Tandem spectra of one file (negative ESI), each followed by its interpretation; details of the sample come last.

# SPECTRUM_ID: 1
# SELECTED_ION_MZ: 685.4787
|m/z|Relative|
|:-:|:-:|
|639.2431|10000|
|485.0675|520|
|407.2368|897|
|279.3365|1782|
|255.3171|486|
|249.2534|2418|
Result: Best ion formula, uncertain: C38H70O8P-. A better scan would help confirm this. Much of the strong signal is not assigned to this ion. The spectrum may be mixed. Eluted at 88.5 min. Collision energy 35.

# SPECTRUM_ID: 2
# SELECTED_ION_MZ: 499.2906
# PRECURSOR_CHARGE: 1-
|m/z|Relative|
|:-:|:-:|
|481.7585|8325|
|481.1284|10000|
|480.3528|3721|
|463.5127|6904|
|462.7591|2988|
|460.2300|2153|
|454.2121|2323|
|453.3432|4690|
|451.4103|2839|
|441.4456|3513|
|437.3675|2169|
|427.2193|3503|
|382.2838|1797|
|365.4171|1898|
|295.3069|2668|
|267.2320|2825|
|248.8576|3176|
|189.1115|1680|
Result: Best ion formula, uncertain: C26H43O9-. Much of the strong signal is not assigned to this ion. Eluted at 88.8 min. Collision energy 35.

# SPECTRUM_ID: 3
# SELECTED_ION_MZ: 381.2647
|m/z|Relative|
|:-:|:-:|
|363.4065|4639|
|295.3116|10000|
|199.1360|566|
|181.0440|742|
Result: Best ion formula, uncertain: C22H37O5-. A better scan would help confirm this. Much of the strong signal is not assigned to this ion. Eluted at 89.4 min. Collision energy 35.

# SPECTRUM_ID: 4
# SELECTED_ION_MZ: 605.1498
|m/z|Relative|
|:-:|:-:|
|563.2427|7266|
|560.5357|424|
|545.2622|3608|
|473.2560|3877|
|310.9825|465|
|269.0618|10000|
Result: Best ion formula, uncertain: C28H29O15-. Much of the strong signal is not assigned to this ion. Eluted at 89.5 min. Collision energy 35.

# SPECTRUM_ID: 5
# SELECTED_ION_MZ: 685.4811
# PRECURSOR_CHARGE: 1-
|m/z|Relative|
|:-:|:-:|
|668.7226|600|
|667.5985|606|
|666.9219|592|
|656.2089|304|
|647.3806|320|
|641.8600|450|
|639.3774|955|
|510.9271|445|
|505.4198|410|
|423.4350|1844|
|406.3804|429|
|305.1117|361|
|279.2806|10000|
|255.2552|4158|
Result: Best ion formula, uncertain: C38H70O8P-. A better scan would help confirm this. Much of the strong signal is not assigned to this ion. Eluted at 89.6 min. Collision energy 35.

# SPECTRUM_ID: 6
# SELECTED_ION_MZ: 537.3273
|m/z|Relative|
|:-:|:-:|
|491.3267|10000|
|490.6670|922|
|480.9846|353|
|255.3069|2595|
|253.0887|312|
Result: Best ion formula, uncertain: C26H49O11-. Eluted at 89.6 min. Collision energy 35.

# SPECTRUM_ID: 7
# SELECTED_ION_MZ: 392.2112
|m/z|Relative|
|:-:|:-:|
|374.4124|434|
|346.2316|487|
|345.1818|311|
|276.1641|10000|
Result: Formula candidates: C20H31N3O3P-, score 0.14. Eluted at 90.1 min. Collision energy 35.

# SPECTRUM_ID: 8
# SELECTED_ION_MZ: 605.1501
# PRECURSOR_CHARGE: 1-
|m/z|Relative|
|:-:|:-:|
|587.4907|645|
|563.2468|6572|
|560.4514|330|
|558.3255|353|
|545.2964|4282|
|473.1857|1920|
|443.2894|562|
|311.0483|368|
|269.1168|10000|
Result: Best ion formula, uncertain: C28H29O15-. A better scan would help confirm this. Eluted at 90.1 min. Collision energy 35.

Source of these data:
Listed for the study as a whole: Petroselinum crispum, blank sample
MS platform: LTQ-FT (Thermo Fisher Scientific)
Sample metadata: organism: Petroselinum crispum; treatment: cultivation shelf grown, 34S labeled; tissue: shoot; cultivar: Paramount
Data set: LC-MS analysis of parsley
